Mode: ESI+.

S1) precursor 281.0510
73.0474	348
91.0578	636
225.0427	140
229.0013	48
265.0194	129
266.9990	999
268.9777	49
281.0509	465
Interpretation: Reads as siloxane background ion. (p = 0.95). tR 16.6 min.

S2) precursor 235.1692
57.0706	427	C4H9+ (loss of C11H14O2)
179.1067	382	C11H15O2+ (loss of C4H8)
204.8129	63
235.1689	999	precursor
Interpretation: Likely 3,5-Ditert-butyl-4-hydroxybenzaldehyde, CC(C)(C)c1cc(C=O)cc(C(C)(C)C)c1O or a close isomer (C15H22O2, [M+H]+). (p = 0.81). tR 16.5 min.
Chance of each structure for C15H22O2 [M+H]+: 44% 3,5-Ditert-butyl-4-hydroxybenzaldehyde, CC(C)(C)c1cc(C=O)cc(C(C)(C)C)c1O | 11% 3,5-Di-tert-butylsalicylaldehyde, CC(C)(C)c1cc(C=O)c(O)c(C(C)(C)C)c1 | 45% not listed

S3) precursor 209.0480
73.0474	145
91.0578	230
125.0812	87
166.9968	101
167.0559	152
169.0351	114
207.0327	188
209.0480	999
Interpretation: Reads as siloxane background ion. (p = 0.95). tR 16.6 min.

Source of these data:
Organism: Synechococcus elongatus
Acquired on: Q Exactive HF
Study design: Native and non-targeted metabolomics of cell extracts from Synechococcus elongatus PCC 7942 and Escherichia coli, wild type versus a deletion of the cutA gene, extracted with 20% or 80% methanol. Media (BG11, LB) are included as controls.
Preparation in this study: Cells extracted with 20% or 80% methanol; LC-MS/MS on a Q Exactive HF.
This injection: extract: 20% methanol; strain: PCC 7942; genotype: wild type
Title: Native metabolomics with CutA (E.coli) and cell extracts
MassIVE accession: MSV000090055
